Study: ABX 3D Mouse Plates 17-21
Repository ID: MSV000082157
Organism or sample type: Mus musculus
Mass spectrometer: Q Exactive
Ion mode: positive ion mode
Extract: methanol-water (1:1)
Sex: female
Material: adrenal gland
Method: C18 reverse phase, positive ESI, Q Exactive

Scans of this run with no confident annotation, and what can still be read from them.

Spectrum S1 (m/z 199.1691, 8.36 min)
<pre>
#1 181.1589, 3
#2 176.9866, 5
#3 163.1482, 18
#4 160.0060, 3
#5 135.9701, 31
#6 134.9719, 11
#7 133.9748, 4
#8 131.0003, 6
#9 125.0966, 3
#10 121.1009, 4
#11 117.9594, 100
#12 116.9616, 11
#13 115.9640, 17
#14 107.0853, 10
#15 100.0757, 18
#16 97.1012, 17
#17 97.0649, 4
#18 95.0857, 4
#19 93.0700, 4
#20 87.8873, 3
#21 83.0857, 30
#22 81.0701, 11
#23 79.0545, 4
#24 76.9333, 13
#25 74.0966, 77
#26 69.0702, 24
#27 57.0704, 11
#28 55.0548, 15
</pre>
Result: Likely formula C12H22O2 ([M+H]+, ion C12H23O2+). Some main peaks are unassigned, so the spectrum may be mixed.

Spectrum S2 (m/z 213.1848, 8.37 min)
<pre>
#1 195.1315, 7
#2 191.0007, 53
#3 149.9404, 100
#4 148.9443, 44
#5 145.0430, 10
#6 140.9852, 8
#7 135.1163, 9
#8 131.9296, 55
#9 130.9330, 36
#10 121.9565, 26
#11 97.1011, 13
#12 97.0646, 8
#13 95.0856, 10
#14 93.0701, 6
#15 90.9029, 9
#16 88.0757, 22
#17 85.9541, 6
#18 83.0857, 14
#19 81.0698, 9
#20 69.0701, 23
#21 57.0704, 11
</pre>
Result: Ion formula probably C13H25O2+. Some main peaks are unassigned, so the spectrum may be mixed.

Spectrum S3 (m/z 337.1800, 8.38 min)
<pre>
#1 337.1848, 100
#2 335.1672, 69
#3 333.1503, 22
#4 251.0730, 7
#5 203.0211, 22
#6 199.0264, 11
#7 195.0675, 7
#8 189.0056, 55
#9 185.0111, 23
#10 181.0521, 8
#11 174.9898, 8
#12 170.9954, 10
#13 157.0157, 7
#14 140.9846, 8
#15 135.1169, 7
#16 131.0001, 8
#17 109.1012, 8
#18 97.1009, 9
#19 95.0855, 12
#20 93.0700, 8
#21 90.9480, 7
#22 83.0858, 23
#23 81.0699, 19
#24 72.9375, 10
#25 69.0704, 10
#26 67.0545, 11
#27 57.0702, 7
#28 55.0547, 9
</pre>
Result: Probably not a sample metabolite as such: iron adduct ion, FeC16H34O2Na+.

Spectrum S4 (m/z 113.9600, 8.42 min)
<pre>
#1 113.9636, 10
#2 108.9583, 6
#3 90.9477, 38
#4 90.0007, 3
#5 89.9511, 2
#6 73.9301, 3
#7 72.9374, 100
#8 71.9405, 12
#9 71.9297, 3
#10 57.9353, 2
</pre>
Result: Likely inorganic or metal-containing ion.

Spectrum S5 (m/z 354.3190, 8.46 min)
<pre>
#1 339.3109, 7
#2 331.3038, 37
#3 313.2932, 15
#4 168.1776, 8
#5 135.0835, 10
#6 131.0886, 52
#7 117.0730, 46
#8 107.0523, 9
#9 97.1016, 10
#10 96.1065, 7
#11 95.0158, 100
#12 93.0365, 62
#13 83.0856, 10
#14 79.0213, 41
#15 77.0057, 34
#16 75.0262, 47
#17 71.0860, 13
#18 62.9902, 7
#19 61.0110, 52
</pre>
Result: Low-mass fragments fit 97.1016 C7H13+, 83.0856 C6H11+, 71.0860 C5H11+.

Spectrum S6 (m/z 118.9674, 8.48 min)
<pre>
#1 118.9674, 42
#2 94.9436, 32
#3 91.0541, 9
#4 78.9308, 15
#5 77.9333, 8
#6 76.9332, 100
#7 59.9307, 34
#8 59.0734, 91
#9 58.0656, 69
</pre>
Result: Likely inorganic or metal-containing ion.

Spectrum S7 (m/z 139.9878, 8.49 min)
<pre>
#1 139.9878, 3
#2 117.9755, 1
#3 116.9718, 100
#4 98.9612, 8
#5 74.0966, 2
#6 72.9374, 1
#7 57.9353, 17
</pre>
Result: Likely inorganic or metal-containing ion.

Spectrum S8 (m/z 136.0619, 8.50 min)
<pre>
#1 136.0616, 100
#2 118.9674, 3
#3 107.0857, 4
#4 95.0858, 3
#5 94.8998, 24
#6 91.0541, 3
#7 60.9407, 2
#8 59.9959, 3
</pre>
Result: Ion formula probably C5H6N5+. This scan alone may not settle the call.

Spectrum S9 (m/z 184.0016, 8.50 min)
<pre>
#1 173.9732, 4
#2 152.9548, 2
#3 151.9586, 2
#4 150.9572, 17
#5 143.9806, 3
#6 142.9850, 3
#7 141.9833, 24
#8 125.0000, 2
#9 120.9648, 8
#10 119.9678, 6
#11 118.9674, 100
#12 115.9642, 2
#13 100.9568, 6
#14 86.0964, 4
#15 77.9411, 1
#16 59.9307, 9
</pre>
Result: Likely inorganic or metal-containing ion.

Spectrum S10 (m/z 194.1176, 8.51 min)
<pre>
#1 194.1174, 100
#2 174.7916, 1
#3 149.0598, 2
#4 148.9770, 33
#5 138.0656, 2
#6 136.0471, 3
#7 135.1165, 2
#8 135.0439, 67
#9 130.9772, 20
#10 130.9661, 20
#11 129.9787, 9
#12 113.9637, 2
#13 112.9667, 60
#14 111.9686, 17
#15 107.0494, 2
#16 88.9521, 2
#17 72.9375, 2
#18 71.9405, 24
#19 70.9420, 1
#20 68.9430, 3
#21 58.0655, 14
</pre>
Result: Ion formula probably C11H16NO2+.

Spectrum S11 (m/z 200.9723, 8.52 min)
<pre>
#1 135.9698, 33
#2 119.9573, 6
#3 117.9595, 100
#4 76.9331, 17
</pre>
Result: Likely inorganic or metal-containing ion.

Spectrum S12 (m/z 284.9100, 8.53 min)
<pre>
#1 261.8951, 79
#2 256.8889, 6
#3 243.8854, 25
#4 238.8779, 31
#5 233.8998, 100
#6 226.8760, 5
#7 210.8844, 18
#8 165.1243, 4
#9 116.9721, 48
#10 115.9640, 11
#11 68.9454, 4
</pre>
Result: Likely inorganic or metal-containing ion.

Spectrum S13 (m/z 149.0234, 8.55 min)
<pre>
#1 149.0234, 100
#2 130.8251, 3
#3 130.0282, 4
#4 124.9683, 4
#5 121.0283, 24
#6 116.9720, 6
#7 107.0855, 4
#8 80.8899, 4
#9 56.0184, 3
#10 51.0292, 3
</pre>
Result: Ion formula probably C8H5O3+.

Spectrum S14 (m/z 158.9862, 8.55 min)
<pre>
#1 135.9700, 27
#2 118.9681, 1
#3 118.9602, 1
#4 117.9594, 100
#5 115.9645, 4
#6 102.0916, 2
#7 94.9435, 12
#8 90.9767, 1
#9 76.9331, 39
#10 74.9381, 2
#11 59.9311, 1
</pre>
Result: Likely inorganic or metal-containing ion.

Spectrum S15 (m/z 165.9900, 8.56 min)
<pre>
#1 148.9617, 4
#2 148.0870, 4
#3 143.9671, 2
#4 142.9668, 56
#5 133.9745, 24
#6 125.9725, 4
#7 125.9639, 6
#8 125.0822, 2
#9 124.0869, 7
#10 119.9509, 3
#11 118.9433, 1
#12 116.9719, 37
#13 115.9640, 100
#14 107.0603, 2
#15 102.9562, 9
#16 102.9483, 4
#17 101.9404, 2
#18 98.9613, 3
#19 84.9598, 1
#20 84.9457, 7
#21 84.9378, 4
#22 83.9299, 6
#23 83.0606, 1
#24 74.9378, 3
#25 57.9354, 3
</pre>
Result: Likely inorganic or metal-containing ion.

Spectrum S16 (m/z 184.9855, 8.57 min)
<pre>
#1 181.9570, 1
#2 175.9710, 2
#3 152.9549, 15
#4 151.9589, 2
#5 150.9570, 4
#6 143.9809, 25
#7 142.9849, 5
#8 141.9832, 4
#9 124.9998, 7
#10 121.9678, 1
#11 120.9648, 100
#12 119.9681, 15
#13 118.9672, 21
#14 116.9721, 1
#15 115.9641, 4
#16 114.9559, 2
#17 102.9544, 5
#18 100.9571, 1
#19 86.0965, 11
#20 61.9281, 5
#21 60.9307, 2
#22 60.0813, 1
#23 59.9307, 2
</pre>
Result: Likely inorganic or metal-containing ion.

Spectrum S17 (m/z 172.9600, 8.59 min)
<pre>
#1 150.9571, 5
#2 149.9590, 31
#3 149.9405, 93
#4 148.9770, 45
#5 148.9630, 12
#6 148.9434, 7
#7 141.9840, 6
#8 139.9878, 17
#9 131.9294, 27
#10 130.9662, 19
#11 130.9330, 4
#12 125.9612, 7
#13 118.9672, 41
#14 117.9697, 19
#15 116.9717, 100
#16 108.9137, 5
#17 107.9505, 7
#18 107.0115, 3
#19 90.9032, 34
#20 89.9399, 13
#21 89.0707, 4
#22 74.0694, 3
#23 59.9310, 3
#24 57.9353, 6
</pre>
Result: Likely inorganic or metal-containing ion.

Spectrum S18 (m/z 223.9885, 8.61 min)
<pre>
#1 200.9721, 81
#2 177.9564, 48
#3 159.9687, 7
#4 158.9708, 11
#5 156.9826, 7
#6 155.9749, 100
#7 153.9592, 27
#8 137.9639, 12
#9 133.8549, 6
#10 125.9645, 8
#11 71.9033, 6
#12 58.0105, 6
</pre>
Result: Likely inorganic or metal-containing ion.

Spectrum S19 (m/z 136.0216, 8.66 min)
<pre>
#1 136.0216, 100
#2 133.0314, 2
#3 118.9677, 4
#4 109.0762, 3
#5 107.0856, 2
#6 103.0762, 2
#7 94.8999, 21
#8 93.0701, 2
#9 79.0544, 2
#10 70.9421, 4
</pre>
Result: Likely inorganic or metal-containing ion. This scan alone may not settle the call.
